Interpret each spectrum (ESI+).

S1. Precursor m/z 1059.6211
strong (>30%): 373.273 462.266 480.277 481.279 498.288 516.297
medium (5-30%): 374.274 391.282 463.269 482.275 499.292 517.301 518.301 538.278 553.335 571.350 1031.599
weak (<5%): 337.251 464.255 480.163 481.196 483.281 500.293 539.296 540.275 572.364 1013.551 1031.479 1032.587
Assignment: Likely formula C27H47NO7S ([2M+H]+, ion C54H95N2O14S2+). This ion alone may not settle the call. Estimated probability 0.75. It comes off at 247 s.

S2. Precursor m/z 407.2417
strong (>30%): 113.059 [C6H9O2+] 141.054 [C7H9O3+] 157.100 [C12H13+] 159.115 [C12H15+] 171.117 [C13H15+] 183.117 [C14H15+] 185.133 [C14H17+] 199.149 [C15H19+] 203.141 [C14H19O+] 203.180 [C15H23+] 211.147 [C16H19+ (C7H16O6 lost)] 213.164 [C16H21+ (C7H14O6 lost)] 231.173 [C16H23O+ (C7H12O5 lost)] 265.193 [C20H25+ (C3H10O6 lost)] 293.192 307.201 [C22H27O+ (CH8O5 lost)] 325.214 [C22H29O2+ (CH6O4 lost)] 353.208 [C23H29O3+ (3 H2O lost)] 355.225 371.217 [C23H31O4+ (2 H2O lost)]
medium (5-30%): 119.084 [C9H11+] 143.086 [C11H11+] 145.100 [C11H13+] 161.129 165.090 [C10H13O2+] 169.099 [C13H13+] 170.108 197.133 [C15H17+] 229.125 243.136 [C16H19O2+ (C7H16O4 lost)] 279.211 [C21H27+ (C2H8O6 lost)] 311.200 [C21H27O2+ (C2H8O4 lost)] 326.220 327.228 [C22H31O2+ (CH4O4 lost)] 335.194 372.225
Assignment: Likely formula C23H34O6 ([M+H]+, ion C23H35O6+). Class: Steroids and steroid derivatives. Estimated probability 0.78. It comes off at 250 s.
Structure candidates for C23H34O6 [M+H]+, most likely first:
  Strophanthidol, CC12CCC3C(CCC4(O)CC(O)CCC34CO)C1(O)CCC2C1=CC(=O)OC1 12%
  antiogenin, CC12CCC(O)CC1(O)CCC1C2CC(O)C2(C)C(C3=CC(=O)OC3)CCC12O 10%
  12beta-hydroxycoroglaucigenin, CC12C(O)CC3C(CCC4CC(O)CCC43CO)C1(O)CCC2C1=CC(=O)OC1 4%
  bipindogenin, CC12CCC(O)CC1(O)CCC1C2C(O)CC2(C)C(C3=CC(=O)OC3)CCC12O 4%
  19-HYdroxysarmentogenin, CC12CC(O)C3C(CCC4CC(O)CCC43CO)C1(O)CCC2C1=CC(=O)OC1 4%
  not listed 66%

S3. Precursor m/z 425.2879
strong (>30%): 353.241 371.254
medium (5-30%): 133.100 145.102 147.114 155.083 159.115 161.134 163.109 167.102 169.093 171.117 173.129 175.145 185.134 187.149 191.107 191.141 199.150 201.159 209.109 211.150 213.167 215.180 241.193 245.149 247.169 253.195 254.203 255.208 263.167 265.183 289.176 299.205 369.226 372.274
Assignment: Likely formula C24H40O6 ([M+H]+, ion C24H41O6+). Some main peaks are unassigned, so the spectrum may be mixed. It comes off at 270 s.

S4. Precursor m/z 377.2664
strong (>30%): 159.116 [C12H15+] 339.230 341.245 [C23H33O2+ (2 H2O lost)] 357.240
medium (5-30%): 107.085 [C8H11+] 119.084 [C9H11+] 121.100 [C9H13+] 133.100 [C10H13+] 145.100 [C11H13+] 147.115 [C11H15+] 157.099 [C12H13+] 160.120 161.131 [C12H17+] 171.116 [C13H15+] 173.132 [C13H17+] 175.148 [C13H19+] 185.131 [C14H17+ (C9H20O4 lost)] 187.148 [C14H19+ (C9H18O4 lost)] 197.133 [C15H17+ (C8H20O4 lost)] 199.147 [C15H19+ (C8H18O4 lost)] 211.148 215.179 [C16H23+ (C7H14O4 lost)] 225.163 231.137 [C15H19O2+ (C8H18O2 lost)] 245.152 [C16H21O2+ (C7H16O2 lost)] 253.195 257.152 275.164 [C17H23O3+ (C6H14O lost)] 279.209 [C21H27+ (C2H10O4 lost)] 280.215 281.223 [C21H29+ (C2H8O4 lost)] 285.182 301.177 321.220 340.234 358.242
Assignment: The ion is C23H37O4+. Class: Steroids and steroid derivatives. Estimated probability 0.97. It comes off at 282 s.
Structure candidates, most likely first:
  Nor-3k, 7a-COOH, CC(CC(=O)O)C1CCC2C3C(O)CC4CC(=O)CCC4(C)C3CCC12C as [M+H]+ 10%
  Norcholic acid, CC(CC(=O)O)C1CCC2C3C(O)CC4CC(O)CCC4(C)C3CC(O)C12C as [M+H-H2O]+ 8%
  CC(CC(=O)O)C1CCC2C3C=CC4CC(O)CCC4(C)C3CC(O)C12C as [M+H]+ 4%
  not listed 78%

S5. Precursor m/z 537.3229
strong (>30%): 126.021 133.101 [C10H13+] 135.116 [C10H15+] 145.100 [C11H13+] 147.115 [C11H15+] 148.002 159.115 [C12H15+] 161.130 [C12H17+] 163.149 [C12H19+] 171.118 173.132 [C13H17+] 175.147 [C13H19+] 187.150 189.160 199.146 [C15H19+] 201.162 [C15H21+] 203.176 215.179 [C16H23+] 229.194 [C17H25+] 395.291 [C27H39O2+ (C6H6O4 lost)] 397.308 [C27H41O2+ (C6H4O4 lost)] 421.341 [C30H45O+ (C3O5 lost)] 439.317 [C29H43O3+ (C4H2O3 lost)] 439.361 440.356 502.263
medium (5-30%): 105.071 [C8H9+] 119.083 211.144 213.164 [C16H21+] 253.198 269.221 377.286 441.324 457.321 520.319
Assignment: Tentative composition C33H45O6+. This ion alone may not settle the call. Estimated probability 0.57. It comes off at 303 s.

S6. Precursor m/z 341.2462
strong (>30%): 121.100 [C9H13+] 131.081 133.101 [C10H13+] 145.099 [C11H13+ (C12H20O2 lost)] 147.114 159.115 [C12H15+ (C11H18O2 lost)] 161.129 171.113 173.131 [C13H17+ (C10H16O2 lost)] 185.129 [C14H17+ (C9H16O2 lost)] 187.146 [C14H19+ (C9H14O2 lost)] 199.147 [C15H19+ (C8H14O2 lost)] 213.167 281.227 [C21H29+ (C2H4O2 lost)] 341.245 [C23H33O2+ precursor]
medium (5-30%): 105.067 107.082 132.087 135.116 [C10H15+] 143.084 [C11H11+ (C12H22O2 lost)] 148.118 157.097 162.133 172.120 175.142 179.106 [C11H15O2+ (C12H18 lost)] 191.105 [C12H15O2+ (C11H18 lost)] 197.132 [C15H17+ (C8H16O2 lost)] 201.164 [C15H21+ (C8H12O2 lost)] 205.125 207.134 215.182 227.184 233.152 [C15H21O2+ (C8H12 lost)] 259.171 282.219
Assignment: Likely formula C23H36O4 ([M+H-2H2O]+, ion C23H33O2+). Class: Steroids and steroid derivatives. Estimated probability 0.78. It comes off at 316 s.

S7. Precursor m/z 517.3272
strong (>30%): 145.099 [C11H13+] 175.147 [C13H19+] 201.163 [C15H21+] 208.062 213.161 [C16H21+] 255.208 [C19H27+] 337.251 365.308 [C23H41O3+ (C4H9O4P lost)] 383.329 462.268 463.285 [C23H44O7P+ (C4H6 lost)] 464.289 515.336
medium (5-30%): 109.099 [C8H13+] 121.102 [C9H13+] 126.001 126.023 131.083 135.114 147.118 147.998 161.128 187.145 [C14H19+] 199.151 203.183 209.135 215.182 227.176 [C17H23+] 229.197 [C17H25+] 254.202 283.240 [C21H31+] 319.238 338.248 457.326 480.276 481.286
Assignment: Tentative composition C27H50O7P+. Class: Steroids and steroid derivatives. Estimated probability 0.84. It comes off at 336 s.

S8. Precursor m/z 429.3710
strong (>30%): 165.092 [C10H13O2+]
medium (5-30%): 135.118 [C10H15+] 145.104 147.121 159.119 163.068 166.093 253.200 269.180 272.197
weak (<5%): 107.087 [C8H11+] 109.103 131.086 [C10H11+] 137.097 [C9H13O+] 162.037 163.152 164.153 167.095 173.129 174.106 174.133 185.134 186.119 187.151 197.120 201.162 232.188 233.125 241.207 254.198 255.196 256.214 267.205 312.148 386.163 401.186
Assignment: Tentative composition C29H49O2+. Estimated probability 0.54. It comes off at 340 s.

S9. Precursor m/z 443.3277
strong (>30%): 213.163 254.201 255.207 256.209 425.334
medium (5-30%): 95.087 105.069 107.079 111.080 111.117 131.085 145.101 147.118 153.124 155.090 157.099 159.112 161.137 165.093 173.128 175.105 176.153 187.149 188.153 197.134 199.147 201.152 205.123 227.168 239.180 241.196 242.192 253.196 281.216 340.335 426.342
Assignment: Low-mass fragments fit 145.101 C11H13+, 111.117 C8H15+. It comes off at 370 s.

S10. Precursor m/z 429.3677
strong (>30%): 165.092 [C10H13O2+]
medium (5-30%): 109.101 [C8H13+] 133.096 135.118 136.126 137.092 147.110 148.122 149.133 [C11H17+] 161.131 [C12H17+] 162.128 165.060 166.097 175.143 189.165 [C14H21+] 213.133 215.181 218.199 255.207 [C19H27+ (C10H22O2 lost)] 257.226 [C19H29+ (C10H20O2 lost)] 263.205 305.240
weak (<5%): 114.856 149.101 161.080 174.139 203.171 205.121 [C13H17O2+] 217.189 240.154 269.194
Assignment: Likely formula C29H48O2 ([M+H]+, ion C29H49O2+). Class: Prenol lipids. A better scan would help confirm this. Estimated probability 0.77. It comes off at 408 s.
Structure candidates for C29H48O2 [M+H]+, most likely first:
  Cc1c(C)c2c(c(C)c1O)CCC(C)(C=CCC(C)CCCC(C)CCCC(C)C)O2 17%
  Cc1c(C)c2c(c(C)c1O)CCC(C)(CCCC(C)CCCC(C)CCC1CC1C)O2 5%
  C=C(C)C(CCC(C)CCCC(C)C)CCC1(C)CCc2c(C)c(O)c(C)c(C)c2O1 4%
  CCCCCCCCCCCCCC=CCC1(C)CCc2c(C)c(O)c(C)c(C)c2O1 3%
  not listed 71%

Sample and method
Source given for the study: animalia
Acquired on: maXis
Preparation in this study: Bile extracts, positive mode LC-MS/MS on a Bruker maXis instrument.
Sample: method: positive mode LC-MS/MS, maXis; material: bile
Study: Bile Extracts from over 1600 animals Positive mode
Keywords: Bile Acids, Animals, Bile Salts
Repository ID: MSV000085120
